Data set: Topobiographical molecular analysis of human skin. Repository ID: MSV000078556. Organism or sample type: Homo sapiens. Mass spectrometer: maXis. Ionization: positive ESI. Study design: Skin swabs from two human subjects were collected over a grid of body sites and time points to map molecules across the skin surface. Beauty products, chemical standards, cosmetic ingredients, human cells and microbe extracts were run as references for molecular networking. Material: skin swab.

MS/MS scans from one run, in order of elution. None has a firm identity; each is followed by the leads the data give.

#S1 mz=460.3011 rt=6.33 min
+++ (above 33% of base peak): [363.310 [C20H43O5+ (loss of H4NO3P)]]
++ (8-33%): [119.085 [C9H11+], 195.123 [C8H19O5+], 364.316]
+ (below 8%): [117.095, 125.097 [C8H13O+], 133.087 [C6H13O3+], 135.084, 154.932, 163.114, 164.017, 168.124, 188.096, 199.113 [C14H15O+], 209.114 [C12H17O3+], 251.237 [C17H31O+], 315.181, 317.181, 347.213, 373.157, 416.283, 457.314]
Assignment: Best ion formula, uncertain: C20H47NO8P+. Another ion of the same compound would help confirm this. Confidence 0.83.

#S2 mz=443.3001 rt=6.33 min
+++ (above 33% of base peak): [195.121 [C8H19O5+], 363.311 [C20H43O5+ (loss of C2HNaO2)], 364.314, 443.298 [C22H44NaO7+ precursor]]
++ (8-33%): [92.063, 133.087 [C6H13O3+], 144.082, 153.094, 189.092 [C12H13O2+], 192.136, 196.092, 196.126, 209.965, 219.214, 269.197, 295.007, 319.284 [C18H39O4+], 340.210, 381.159, 426.284, 441.271, 441.325]
Assignment: C22H44NaO7+; most likely C22H44O7 as [M+Na]+. No structure assigned. Another ion of the same compound would help confirm this. Confidence 0.83.

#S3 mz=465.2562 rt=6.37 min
+++ (above 33% of base peak): [385.292 [C20H42NaO5+ (loss of HPO3)]]
++ (8-33%): [121.100 [C9H13+], 133.088, 173.152 [C10H21O2+], 241.235, 386.293, 451.359, 463.302]
+ (below 8%): [129.073, 143.081, 145.083, 161.094, 177.119, 189.170, 201.166, 214.000, 215.147, 246.189, 254.122, 259.142 [C11H25NaO3P+], 275.137 [C11H25NaO4P+], 423.317]
Assignment: Tentatively CCCCCCCCCCCCOCCOCCOCCOCCOP(=O)(O)O or a related isomer (C20H43O8P, [M+Na]+). Another ion of the same compound would help confirm this. Confidence 0.55.

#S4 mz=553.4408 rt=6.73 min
+++ (above 33% of base peak): [133.086, 177.111, 255.232 [C16H31O2+], 371.227, 372.226]
++ (8-33%): [117.061, 127.147 [C9H19+], 131.073, 134.089, 161.116 [C8H17O3+], 175.148 [C13H19+], 183.212, 184.117, 188.106 [C12H14NO+], 221.141, 222.144, 256.233, 265.165 [C12H25O6+], 271.267, 283.178, 315.289 [C19H39O3+], 509.401 [C27H57O8+ (loss of CH4N2)]]
Assignment: Best ion formula, uncertain: C28H61N2O8+. Another ion of the same compound would help confirm this. Confidence 0.53.

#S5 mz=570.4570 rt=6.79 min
+++ (above 33% of base peak): [553.431 [C29H61O9+ (loss of NH3)], 570.457 [C29H64NO9+ precursor]]
++ (8-33%): [133.085 [C6H13O3+], 177.112 [C8H17O4+], 371.228 [C16H35O9+], 372.233, 554.434]
+ (below 8%): [221.136 [C10H21O5+], 267.184, 271.261 [C17H35O2+], 283.179, 283.269, 309.188, 310.195, 315.286, 316.291, 327.202 [C14H31O8+], 509.399 [C27H57O8+ (loss of C2H7NO)], 555.437, 567.280, 568.278, 568.338]
Assignment: C29H64NO9+; most likely C29H60O9 as [M+NH4]+. No structure assigned. Confidence 0.78.
Structure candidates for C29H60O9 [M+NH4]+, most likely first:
  24% CCCCCCCCCCCCCOCCOCCOCCOCCOCCOCCOCCOCCO
  76% other

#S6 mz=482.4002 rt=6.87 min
+++ (above 33% of base peak): [283.175 [C12H27O7+], 465.379 [C25H53O7+ (loss of NH3)]]
++ (8-33%): [133.086, 177.111, 284.177, 466.380, 482.404 [C25H56NO7+ precursor]]
+ (below 8%): [117.090, 183.210, 195.120 [C8H19O5+], 221.137, 239.147, 255.238, 265.167, 271.264, 285.175, 316.297, 399.314, 431.307, 462.341, 467.386]
Assignment: C25H56NO7+; most likely C25H52O7 as [M+NH4]+. No structure assigned. Confidence 0.86.
Structure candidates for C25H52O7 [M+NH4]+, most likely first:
  33% CCCCCCCCCCCCCOCCOCCOCCOCCOCCOCCO
  15% CC(C)CCCCCCCCCCOCCOCCOCCOCCOCCOCCO
  52% other

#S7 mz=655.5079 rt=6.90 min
+++ (above 33% of base peak): [173.154 [C10H21O2+], 309.273 [C18H38NaO2+], 641.486 [C35H70NaO8+ (loss of CH2)]]
++ (8-33%): [115.112 [C7H15O+], 116.116, 117.092 [C6H13O2+], 177.116, 221.143, 231.196 [C13H27O3+], 265.166 [C12H25O6+], 283.132, 283.259 [C18H35O2+], 308.188, 311.247, 353.214 [C16H33O8+], 365.136, 391.198, 459.283, 460.314, 484.388, 577.368, 651.732]
Assignment: Best ion formula, uncertain: C36H72NaO8+. This scan alone may not settle the call. Confidence 0.72.
Structure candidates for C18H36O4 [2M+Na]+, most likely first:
  15% 9,10-Dihydroxystearic acid, CCCCCCCCC(O)C(O)CCCCCCCC(=O)O
  85% other

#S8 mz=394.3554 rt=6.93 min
+++ (above 33% of base peak): [195.123 [C8H19O5+], 377.325 [C21H45O5+ (loss of NH3)]]
++ (8-33%): [133.087, 177.114, 196.127, 378.328]
+ (below 8%): [119.087, 121.028, 134.097, 135.084, 143.062, 151.096 [C6H15O4+], 178.116, 197.135, 219.261, 220.216, 227.233, 255.233, 350.313, 379.157, 379.332, 392.313]
Assignment: C21H48NO5+; most likely C21H44O5 as [M+NH4]+. No structure assigned. Confidence 0.89.
Structure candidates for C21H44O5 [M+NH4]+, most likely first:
  25% 2-[2-[2-(2-tridecoxyethoxy)ethoxy]ethoxy]ethanol, CCCCCCCCCCCCCOCCOCCOCCOCCO
  3% 2-[2-[2-[2-(11-methyldodecoxy)ethoxy]ethoxy]ethoxy]ethanol, CC(C)CCCCCCCCCCOCCOCCOCCOCCO
  72% other

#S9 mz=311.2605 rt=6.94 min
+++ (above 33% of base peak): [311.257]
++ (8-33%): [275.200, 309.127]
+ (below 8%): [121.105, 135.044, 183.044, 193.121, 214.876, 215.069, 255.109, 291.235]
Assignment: Best ion formula, uncertain: C19H35O3+. This scan alone may not settle the call.

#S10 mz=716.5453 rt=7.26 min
+++ (above 33% of base peak): [716.549 [C36H78NO12+ precursor]]
++ (8-33%): [699.525 [C36H75O12+ (loss of NH3)], 700.516 [C35H74NO12+ (loss of CH4)]]
+ (below 8%): [105.037, 133.087 [C6H13O3+], 137.095 [C9H13O+], 157.114, 177.112 [C8H17O4+], 222.150 [C13H20NO2+], 241.254 [C16H33O+], 265.162 [C12H25O6+], 285.283, 309.187, 309.274 [C20H37O2+], 311.297, 337.198 [C19H29O5+], 353.210 [C23H29O3+], 365.136, 451.155, 503.305 [C22H47O12+], 646.878, 647.682]
Assignment: Best ion formula, uncertain: C36H78NO12+. This scan alone may not settle the call. Confidence 0.78.

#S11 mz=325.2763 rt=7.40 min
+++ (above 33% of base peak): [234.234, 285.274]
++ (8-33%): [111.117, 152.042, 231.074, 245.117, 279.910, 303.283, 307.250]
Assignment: Best ion formula, uncertain: C20H37O3+. This scan alone may not settle the call.

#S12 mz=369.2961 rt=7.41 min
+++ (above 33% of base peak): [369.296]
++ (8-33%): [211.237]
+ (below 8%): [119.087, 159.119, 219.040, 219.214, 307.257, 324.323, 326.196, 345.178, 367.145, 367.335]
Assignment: Best ion formula, uncertain: C22H41O4+. This scan alone may not settle the call.

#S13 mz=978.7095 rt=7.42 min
+++ (above 33% of base peak): [283.263 [C18H35O2+], 284.265]
++ (8-33%): [139.111 [C9H15O+], 155.085 [C12H11+], 177.119, 193.160 [C13H21O+], 196.142, 204.004 [C6H7NO5P+], 224.092 [C11H14NO4+], 265.109, 281.252, 326.270, 384.265, 385.251, 445.012, 474.918, 515.358, 727.839, 729.251, 962.667 [C51H97NO13P+ (loss of CH4)], 974.708, 976.558]
Assignment: A weak lead: PI 43:2, C52H97O13P, [M+NH4]+. This scan alone may not settle the call. Confidence 0.68.

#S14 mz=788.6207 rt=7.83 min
+++ (above 33% of base peak): [788.610 [C44H87NO8P+ precursor]]
++ (8-33%): [771.584 [C44H84O8P+ (loss of NH3)]]
+ (below 8%): [116.084, 125.131 [C9H17+], 137.088, 142.934, 177.114, 230.153 [C15H20NO+], 233.182, 265.162, 266.162, 313.300, 358.341, 412.325, 458.218, 475.308, 519.718, 692.497, 693.486, 710.030, 772.596, 785.538]
Assignment: A weak lead: PC 36:1, C44H86NO8P, [M+H]+. This scan alone may not settle the call. Confidence 0.64.

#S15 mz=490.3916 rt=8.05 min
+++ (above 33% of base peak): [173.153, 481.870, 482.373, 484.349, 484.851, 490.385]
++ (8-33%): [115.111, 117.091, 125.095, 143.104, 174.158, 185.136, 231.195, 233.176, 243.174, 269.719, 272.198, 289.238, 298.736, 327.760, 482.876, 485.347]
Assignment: Best ion formula, uncertain: C30H52NO4+. This scan alone may not settle the call. Some main peaks are unassigned, so the spectrum may be mixed.

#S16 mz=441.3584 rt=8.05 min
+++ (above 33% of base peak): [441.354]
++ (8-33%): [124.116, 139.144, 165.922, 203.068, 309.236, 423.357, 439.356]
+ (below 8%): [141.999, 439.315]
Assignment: Best ion formula, uncertain: C24H50NaO5+. Another ion of the same compound would help confirm this.

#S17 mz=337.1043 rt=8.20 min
+++ (above 33% of base peak): [337.105 [C18H18NaO5+ precursor]]
+ (below 8%): [123.044 [C7H7O2+ from *OC(=O)c1ccccc1], 161.097 [C11H13O+]]
Assignment: [M+Na]+ of C18H18O5, probably Diethylene glycol dibenzoate, O=C(OCCOCCOC(=O)c1ccccc1)c1ccccc1. Another ion of the same compound would help confirm this. Confidence 0.89.

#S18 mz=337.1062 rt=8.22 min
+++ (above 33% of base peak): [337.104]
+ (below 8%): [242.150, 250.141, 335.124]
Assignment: Best ion formula, uncertain: C20H17O5+. May be an in-source fragment.

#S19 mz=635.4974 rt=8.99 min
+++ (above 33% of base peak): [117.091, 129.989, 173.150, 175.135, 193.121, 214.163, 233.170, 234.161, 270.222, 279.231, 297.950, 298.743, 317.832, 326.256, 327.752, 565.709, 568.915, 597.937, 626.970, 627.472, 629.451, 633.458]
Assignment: Best ion formula, uncertain: C37H67N2O6+. Another ion of the same compound would help confirm this.

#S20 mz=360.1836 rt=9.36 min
+++ (above 33% of base peak): [163.074 [C10H11O2+]]
++ (8-33%): [105.034 [C7H5O+], 107.966, 164.077, 221.122]
+ (below 8%): [106.038, 123.943, 129.989, 159.122, 165.080, 190.906, 205.070, 226.951, 267.266, 292.155 [C16H22NO4+ (loss of C4H4O)], 358.186]
Assignment: Tentatively Di(propylene glycol) dibenzoate, CC(COCC(C)OC(=O)c1ccccc1)OC(=O)c1ccccc1 or a related isomer (C20H22O5, [M+NH4]+). This scan alone may not settle the call. Confidence 0.58.
Structure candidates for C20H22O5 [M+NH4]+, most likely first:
  25% Di(propylene glycol) dibenzoate, CC(COCC(C)OC(=O)c1ccccc1)OC(=O)c1ccccc1
  10% 2-(2-benzoyloxypropoxy)propyl benzoate, CC(COC(=O)c1ccccc1)OCC(C)OC(=O)c1ccccc1
  7% 3-(3-benzoyloxypropoxy)propyl benzoate, O=C(OCCCOCCCOC(=O)c1ccccc1)c1ccccc1
  6% 2-(1-benzoyloxypropan-2-yloxy)propyl benzoate, CC(COC(=O)c1ccccc1)OC(C)COC(=O)c1ccccc1
  52% other

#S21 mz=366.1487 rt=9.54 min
+++ (above 33% of base peak): [129.988, 151.100, 173.133 [C13H17+], 175.127, 243.099, 244.100]
Assignment: Best ion formula, uncertain: C16H25NNaO7+. Another ion of the same compound would help confirm this. Confidence 0.70.

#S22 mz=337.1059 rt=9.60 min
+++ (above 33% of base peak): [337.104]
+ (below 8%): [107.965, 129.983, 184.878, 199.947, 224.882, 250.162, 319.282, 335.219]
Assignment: Best ion formula, uncertain: C18H18NaO5+. Another ion of the same compound would help confirm this.

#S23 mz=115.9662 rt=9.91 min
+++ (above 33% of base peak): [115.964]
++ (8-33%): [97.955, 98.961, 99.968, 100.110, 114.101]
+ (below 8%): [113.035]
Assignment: Likely inorganic or metal-containing ion. Confidence 0.80.

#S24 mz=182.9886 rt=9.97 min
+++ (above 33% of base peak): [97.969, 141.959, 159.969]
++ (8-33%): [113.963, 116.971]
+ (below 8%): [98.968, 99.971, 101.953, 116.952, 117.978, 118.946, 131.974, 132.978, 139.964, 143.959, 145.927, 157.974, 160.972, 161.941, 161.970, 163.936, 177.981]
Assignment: Likely inorganic or metal-containing ion. Confidence 0.80.
